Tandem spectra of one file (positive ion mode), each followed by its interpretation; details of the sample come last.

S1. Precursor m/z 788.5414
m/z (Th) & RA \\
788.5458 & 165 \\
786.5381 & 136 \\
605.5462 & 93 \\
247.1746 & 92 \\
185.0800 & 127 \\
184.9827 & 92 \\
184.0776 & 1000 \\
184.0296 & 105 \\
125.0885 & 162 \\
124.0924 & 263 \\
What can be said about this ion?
Ion formula probably C42H79NO10P+. Much of the strong signal is not assigned to this ion. Retention 619 s.

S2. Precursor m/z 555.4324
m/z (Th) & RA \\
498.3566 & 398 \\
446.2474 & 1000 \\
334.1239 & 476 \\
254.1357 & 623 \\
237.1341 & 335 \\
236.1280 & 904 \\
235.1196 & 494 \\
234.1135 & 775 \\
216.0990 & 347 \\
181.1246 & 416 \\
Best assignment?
No formula scored well. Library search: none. Retention 585 s.

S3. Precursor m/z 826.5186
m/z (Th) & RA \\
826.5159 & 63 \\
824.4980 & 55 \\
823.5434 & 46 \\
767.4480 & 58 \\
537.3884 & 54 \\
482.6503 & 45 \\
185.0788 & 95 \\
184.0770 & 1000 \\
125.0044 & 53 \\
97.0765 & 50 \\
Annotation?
Ion formula probably C44H77NO11P+. Retention 505 s.

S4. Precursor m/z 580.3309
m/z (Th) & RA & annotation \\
580.3304 & 125 & precursor \\
578.2833 & 120 &  \\
563.3134 & 117 &  \\
562.3167 & 151 & C29H49NNaO6S+ (loss of H2O) \\
545.3112 & 234 &  \\
544.3091 & 345 &  \\
526.2941 & 157 &  \\
419.3069 & 153 &  \\
393.3149 & 144 &  \\
148.0099 & 1000 &  \\
Best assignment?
Ion formula probably C29H51NNaO7S+. This scan alone may not settle the call. Confidence 0.52. Retention 305 s.

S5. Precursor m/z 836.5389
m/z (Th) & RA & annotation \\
836.5401 & 147 & precursor \\
834.5797 & 81 &  \\
832.5355 & 70 &  \\
810.5132 & 69 &  \\
779.4654 & 130 &  \\
778.4580 & 100 &  \\
777.4682 & 212 & C43H70O10P+ (loss of C3H9N) \\
653.4722 & 232 &  \\
185.0809 & 95 &  \\
184.0766 & 1000 & C12H10NO+ \\
Annotation?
Tentatively the lipid PS 40:6 (C46H78NO10P, [M+H]+). This scan alone may not settle the call. Confidence 0.69. Retention 567 s.

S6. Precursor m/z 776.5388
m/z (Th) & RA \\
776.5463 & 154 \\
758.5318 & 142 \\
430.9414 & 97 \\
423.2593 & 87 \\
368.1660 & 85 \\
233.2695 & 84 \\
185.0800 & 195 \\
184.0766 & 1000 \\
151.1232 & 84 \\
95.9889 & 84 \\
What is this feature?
Precursor loses H2O to 758.5318. Fragments with one fitting formula: 151.1232 C9H15N2+. No formula scored well. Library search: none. Retention 527 s.

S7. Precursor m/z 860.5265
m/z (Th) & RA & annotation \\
860.5314 & 156 & precursor \\
843.5079 & 120 &  \\
840.5036 & 69 &  \\
824.4949 & 72 &  \\
762.4651 & 95 &  \\
537.4796 & 64 &  \\
496.3450 & 98 & C24H50NO9+ \\
185.0820 & 160 &  \\
184.0757 & 1000 & C12H10NO+ \\
80.9850 & 71 &  \\
Identity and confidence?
Ion formula probably C44H79NO13P+. This scan alone may not settle the call. Confidence 0.72. Retention 461 s.

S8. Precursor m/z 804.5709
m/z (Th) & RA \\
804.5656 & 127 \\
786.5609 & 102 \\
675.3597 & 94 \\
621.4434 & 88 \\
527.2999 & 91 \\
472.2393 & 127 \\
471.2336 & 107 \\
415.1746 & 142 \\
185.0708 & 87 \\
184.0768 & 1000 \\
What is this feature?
Precursor loses H2O to 786.5609. No formula scored well. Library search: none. Retention 573 s.

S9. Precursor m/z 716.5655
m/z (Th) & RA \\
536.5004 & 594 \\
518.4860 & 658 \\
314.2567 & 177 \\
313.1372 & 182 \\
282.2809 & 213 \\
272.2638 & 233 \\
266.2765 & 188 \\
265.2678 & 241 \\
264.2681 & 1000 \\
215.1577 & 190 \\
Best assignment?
C40H78NO9+; most likely C40H77NO9 as [M+H]+. No structure assigned. Retention 647 s.

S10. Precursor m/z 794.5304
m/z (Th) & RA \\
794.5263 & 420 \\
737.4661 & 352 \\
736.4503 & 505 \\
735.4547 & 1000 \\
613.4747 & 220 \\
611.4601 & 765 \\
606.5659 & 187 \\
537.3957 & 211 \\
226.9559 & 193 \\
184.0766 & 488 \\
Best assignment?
Tentatively the lipid PC 34:3;O (C42H78NO9P, [M+Na]+). Retention 793 s.

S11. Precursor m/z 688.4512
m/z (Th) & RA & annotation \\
686.4271 & 111 &  \\
545.3929 & 75 &  \\
421.7550 & 63 &  \\
335.2567 & 75 & C21H35O3+ \\
334.2419 & 62 &  \\
185.0794 & 203 &  \\
184.0762 & 1000 & C12H10NO+ \\
125.0278 & 92 &  \\
115.0921 & 73 &  \\
98.0896 & 67 &  \\
What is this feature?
Tentatively the lipid PS 30:1 (C36H68NO10P, [M+H-H2O]+). This scan alone may not settle the call. Confidence 0.65. Retention 487 s.

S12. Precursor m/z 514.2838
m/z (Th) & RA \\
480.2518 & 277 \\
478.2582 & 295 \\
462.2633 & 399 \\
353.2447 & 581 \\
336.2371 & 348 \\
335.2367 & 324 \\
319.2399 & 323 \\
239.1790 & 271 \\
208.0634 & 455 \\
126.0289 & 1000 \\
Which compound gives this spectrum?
The ion is C26H44NO7S+. Retention 251 s.

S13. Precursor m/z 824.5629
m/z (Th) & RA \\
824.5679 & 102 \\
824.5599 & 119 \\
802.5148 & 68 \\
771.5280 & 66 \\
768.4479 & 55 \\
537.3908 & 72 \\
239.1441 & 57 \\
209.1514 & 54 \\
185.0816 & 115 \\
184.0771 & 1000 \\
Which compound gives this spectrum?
Ion formula probably C42H83NO12P+. Retention 483 s.

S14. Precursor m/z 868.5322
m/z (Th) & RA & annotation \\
868.5306 & 276 & precursor \\
866.5096 & 105 &  \\
865.5417 & 168 &  \\
864.5626 & 127 &  \\
828.5250 & 114 &  \\
810.5087 & 119 & C44H75O11P+• \\
807.4399 & 187 &  \\
184.0764 & 1000 & C12H10NO+ \\
159.0785 & 103 &  \\
100.0958 & 95 &  \\
What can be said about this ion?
Ion formula probably C46H79NO12P+. Confidence 0.58. Retention 489 s.
Possible structures for C46H78NO12P [M+H]+ (probability): CCC=CCC=CCC=CCC=CCCCCC(=O)OC(COC(=O)CCCC=CCC1C(O)CC(O)OC1C=CC(O)CCCCC)COP(=O)([O-])OCC[N+](C)(C)C 0.10 | CCC=CCC=CCC=CCC=CCCCCC(=O)OCC(COP(=O)([O-])OCC[N+](C)(C)C)OC(=O)CCCC=CCC1C(O)CC(O)OC1C=CC(O)CCCCC 0.08 | CCC=CCC=CCC=CCC=CCCCCC(=O)OC(COC(=O)CCCCC(=O)CC1C(O)CC(O)C1C=CC(O)CCCCC)COP(=O)([O-])OCC[N+](C)(C)C 0.03 | something else 0.79

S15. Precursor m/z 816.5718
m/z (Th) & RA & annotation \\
816.5728 & 265 & precursor \\
629.4686 & 90 &  \\
537.3912 & 131 & C28H58O7P+ \\
399.2473 & 94 &  \\
276.9344 & 132 &  \\
218.9388 & 93 &  \\
186.0791 & 95 &  \\
185.0855 & 100 &  \\
184.8909 & 88 &  \\
184.0756 & 1000 & C12H10NO+ \\
Annotation?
Tentatively the lipid PC 36:3;O2 (C44H82NO10P, [M+H]+). Confidence 0.58. Retention 795 s.

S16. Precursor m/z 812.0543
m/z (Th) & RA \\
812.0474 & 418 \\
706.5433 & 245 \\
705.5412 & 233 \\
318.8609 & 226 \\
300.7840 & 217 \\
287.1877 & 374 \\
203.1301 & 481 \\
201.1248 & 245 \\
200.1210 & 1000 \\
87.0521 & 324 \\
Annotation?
No formula scored well. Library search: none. Retention 652 s.

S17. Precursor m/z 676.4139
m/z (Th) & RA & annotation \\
676.4112 & 108 & precursor \\
656.1697 & 63 &  \\
617.3063 & 100 &  \\
614.3096 & 59 &  \\
501.3451 & 58 &  \\
489.3107 & 52 &  \\
362.2360 & 63 &  \\
185.0797 & 75 &  \\
184.0768 & 1000 & C12H10NO+ \\
121.0747 & 55 &  \\
What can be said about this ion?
Tentatively the lipid PS 28:2 (C34H62NO10P, [M+H]+). This scan alone may not settle the call. Confidence 0.65. Retention 426 s.

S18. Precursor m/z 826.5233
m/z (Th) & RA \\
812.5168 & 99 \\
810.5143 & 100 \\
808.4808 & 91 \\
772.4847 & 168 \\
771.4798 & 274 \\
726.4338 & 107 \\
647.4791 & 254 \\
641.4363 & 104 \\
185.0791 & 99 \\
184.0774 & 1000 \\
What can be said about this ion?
C44H77NO11P+; most likely C44H76NO11P as [M+H]+. No structure assigned. Retention 478 s.

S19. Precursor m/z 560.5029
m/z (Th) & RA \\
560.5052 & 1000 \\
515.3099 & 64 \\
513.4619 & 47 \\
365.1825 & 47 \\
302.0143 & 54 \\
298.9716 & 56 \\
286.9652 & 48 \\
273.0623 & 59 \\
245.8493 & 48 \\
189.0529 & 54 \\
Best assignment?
Ion formula probably C34H67NNaO3+. This ion alone may not settle the call. Retention 765 s.

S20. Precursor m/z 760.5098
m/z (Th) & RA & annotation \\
760.5036 & 118 & precursor \\
623.4965 & 94 &  \\
603.4620 & 116 & C37H63O6+ (loss of C3H12NO4P) \\
537.3908 & 80 & C28H58O7P+ \\
421.3024 & 74 &  \\
406.1127 & 71 &  \\
283.2642 & 78 & C18H35O2+ \\
224.1016 & 71 &  \\
201.1227 & 75 &  \\
184.0757 & 1000 & C12H10NO+ \\
Best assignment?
C40H75NO10P+; most likely C40H74NO10P as [M+H]+. No structure assigned. Confidence 0.75. Retention 525 s.

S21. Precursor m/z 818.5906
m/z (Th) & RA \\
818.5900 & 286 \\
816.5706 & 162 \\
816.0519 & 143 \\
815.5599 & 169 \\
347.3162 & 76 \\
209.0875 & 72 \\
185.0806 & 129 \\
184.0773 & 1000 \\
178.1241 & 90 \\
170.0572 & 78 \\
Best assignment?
Ion formula probably C44H85NO10P+. Retention 621 s.

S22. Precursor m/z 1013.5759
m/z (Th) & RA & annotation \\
500.3011 & 206 &  \\
499.2901 & 187 &  \\
498.2885 & 751 &  \\
497.2710 & 191 &  \\
496.2718 & 1000 &  \\
481.2733 & 162 &  \\
480.2758 & 550 &  \\
462.2664 & 179 &  \\
356.1962 & 143 &  \\
337.2473 & 110 & C19H33N2O3+ \\
Annotation?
Ion formula probably C52H89N2O13S2+. This ion alone may not settle the call. Confidence 0.50. Retention 271 s.

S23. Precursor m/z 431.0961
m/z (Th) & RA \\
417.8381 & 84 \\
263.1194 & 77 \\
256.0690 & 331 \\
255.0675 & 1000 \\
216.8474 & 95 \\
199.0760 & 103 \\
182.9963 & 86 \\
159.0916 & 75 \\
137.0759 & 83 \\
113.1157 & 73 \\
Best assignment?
Ion formula probably C21H19O10+. This scan alone may not settle the call. Retention 214 s.

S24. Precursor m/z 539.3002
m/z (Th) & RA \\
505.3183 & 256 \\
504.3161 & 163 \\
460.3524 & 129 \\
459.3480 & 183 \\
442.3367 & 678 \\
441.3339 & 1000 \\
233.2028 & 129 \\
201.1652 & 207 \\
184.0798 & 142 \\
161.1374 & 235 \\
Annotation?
Ion formula probably C27H48NaO7S+. Retention 351 s.

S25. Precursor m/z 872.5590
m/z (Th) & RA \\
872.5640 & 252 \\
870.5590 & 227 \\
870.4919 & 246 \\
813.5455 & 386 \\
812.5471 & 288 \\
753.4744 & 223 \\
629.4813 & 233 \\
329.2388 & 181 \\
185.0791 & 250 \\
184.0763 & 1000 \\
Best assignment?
Ion formula probably C46H83NO12P+. This scan alone may not settle the call. Retention 542 s.

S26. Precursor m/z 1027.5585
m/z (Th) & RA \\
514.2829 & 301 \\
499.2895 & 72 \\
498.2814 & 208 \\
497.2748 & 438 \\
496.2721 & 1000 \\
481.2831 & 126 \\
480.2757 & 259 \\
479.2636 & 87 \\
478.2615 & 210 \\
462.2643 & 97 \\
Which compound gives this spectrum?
The ion is C52H87N2O14S2+. This scan alone may not settle the call. Confidence 0.94. Retention 271 s.

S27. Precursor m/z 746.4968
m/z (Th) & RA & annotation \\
744.5206 & 209 &  \\
728.5199 & 207 &  \\
606.4773 & 383 & C37H67O4P+• \\
605.4781 & 1000 & C37H65O6+ (loss of C2H8NO4P) \\
367.2454 & 258 &  \\
294.2195 & 229 & C14H33NO3P+ \\
293.2131 & 643 &  \\
184.0743 & 504 & C5H15NO4P+ \\
109.1097 & 326 &  \\
99.0844 & 159 &  \\
What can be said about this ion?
Ion formula probably C39H73NO10P+. Likely class: Glycerophospholipids. Confidence 0.84. Retention 554 s.

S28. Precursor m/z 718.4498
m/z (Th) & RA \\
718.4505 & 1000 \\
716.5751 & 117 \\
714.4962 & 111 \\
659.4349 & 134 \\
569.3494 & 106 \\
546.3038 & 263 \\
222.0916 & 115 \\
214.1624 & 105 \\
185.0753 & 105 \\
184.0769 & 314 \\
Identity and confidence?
No formula scored well. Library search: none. Retention 544 s.

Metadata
Species: Mus musculus
MS platform: maXis
Extract: ethanol-water (9:1)
Genotype: germ free
Health: healthy
Sex: female
Method: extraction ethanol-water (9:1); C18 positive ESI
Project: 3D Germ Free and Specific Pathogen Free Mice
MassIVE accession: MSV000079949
